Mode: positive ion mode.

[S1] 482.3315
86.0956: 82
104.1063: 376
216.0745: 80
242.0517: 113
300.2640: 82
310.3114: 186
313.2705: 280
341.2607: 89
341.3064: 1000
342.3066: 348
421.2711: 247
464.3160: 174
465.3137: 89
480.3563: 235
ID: Ion formula probably C27H48NO4S+. This spectrum alone may not be enough to confirm it. Confidence 0.65. Eluted at 6.8 min.
Fragment ions: m/z 86.0956 C5H12N+; m/z 104.1063 C5H14NO+; m/z 310.3114 C20H40NO+; m/z 341.3064 C21H41O3+; m/z 464.3160 C27H46NO3S+ (H2O lost)

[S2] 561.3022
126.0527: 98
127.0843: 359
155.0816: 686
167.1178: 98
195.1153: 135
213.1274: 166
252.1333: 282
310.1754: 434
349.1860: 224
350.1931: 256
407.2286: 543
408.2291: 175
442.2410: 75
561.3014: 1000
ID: Likely formula C27H40N6O7 ([M+H]+, ion C27H41N6O7+). This scan alone may not settle the call. Confidence 0.75. Eluted at 1.7 min.
Structure candidates for C27H40N6O7 [M+H]+, most likely first: NCC(=O)N1CCCC1C(=O)N1CCCC1C(=O)N1CCCC1C(=O)N1CCCC1C(=O)N1CCCC1C(=O)O 0.34; O=C(NCC(=O)N1CCCC1C(=O)N1CCCC1C(=O)N1CCCC1C(=O)N1CCCC1C(=O)O)C1CCCN1 (in silico) 0.04; other 0.62
Fragment ions: m/z 155.0816 C7H11N2O2+; m/z 167.1178 C9H15N2O+; m/z 195.1153 C15H15+; m/z 213.1274 C15H17O+; m/z 252.1333 C12H18N3O3+; m/z 310.1754 C15H24N3O4+; m/z 349.1860 C17H25N4O4+; m/z 407.2286 C20H31N4O5+; m/z 561.3014 precursor

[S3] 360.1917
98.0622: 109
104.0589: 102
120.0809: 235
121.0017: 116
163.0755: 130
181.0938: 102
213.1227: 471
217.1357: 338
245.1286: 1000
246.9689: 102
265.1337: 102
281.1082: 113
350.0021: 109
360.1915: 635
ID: Ion formula probably C19H26N3O4+. Confidence 0.51. Eluted at 2.5 min.
Structure candidates for C19H25N3O4 [M+H]+, most likely first: Phe-Pro-Pro, NC(Cc1ccccc1)C(=O)N1CCCC1C(=O)N1CCCC1C(=O)O 0.23; other 0.77
Fragment ions: m/z 120.0809 C8H10N+; m/z 163.0755 C10H11O2+; m/z 213.1227 C10H17N2O3+; m/z 245.1286 C14H17N2O2+; m/z 265.1337 C17H17N2O+ (C2H9NO3 lost); m/z 360.1915 precursor

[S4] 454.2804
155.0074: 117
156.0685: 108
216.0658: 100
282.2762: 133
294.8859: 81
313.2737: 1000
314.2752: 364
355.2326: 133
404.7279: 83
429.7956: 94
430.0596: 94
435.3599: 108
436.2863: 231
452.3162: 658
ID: Ion formula probably C24H40NO7+. Eluted at 6.0 min.

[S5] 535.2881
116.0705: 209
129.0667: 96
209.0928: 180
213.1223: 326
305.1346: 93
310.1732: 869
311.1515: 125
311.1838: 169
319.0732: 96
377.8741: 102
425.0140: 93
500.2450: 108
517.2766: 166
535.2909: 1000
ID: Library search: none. Formula: undetermined. Precursor loses H2O to 517.2766. By mass alone: 116.0705 C5H10NO2+. Eluted at 0.7 min.

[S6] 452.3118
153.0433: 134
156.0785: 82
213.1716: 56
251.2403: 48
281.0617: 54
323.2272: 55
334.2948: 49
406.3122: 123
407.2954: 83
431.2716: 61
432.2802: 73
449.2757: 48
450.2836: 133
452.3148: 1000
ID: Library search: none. Formula: undetermined. Eluted at 4.7 min.

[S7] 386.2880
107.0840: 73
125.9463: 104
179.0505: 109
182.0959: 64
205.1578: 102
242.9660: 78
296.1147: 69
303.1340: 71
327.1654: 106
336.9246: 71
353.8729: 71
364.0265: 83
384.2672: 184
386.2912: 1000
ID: Ion formula probably C21H40NO5+. This scan alone may not settle the call. Eluted at 4.2 min.

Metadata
Sample origin: Homo sapiens
Acquired on: impact
Run details: method: C18 reverse phase, ESI positive, Maxis Impact HD; extract: ethanol-water (9:1); time: day 2; material: feces; clinical group: healthy
Study: Malawi Legume Study
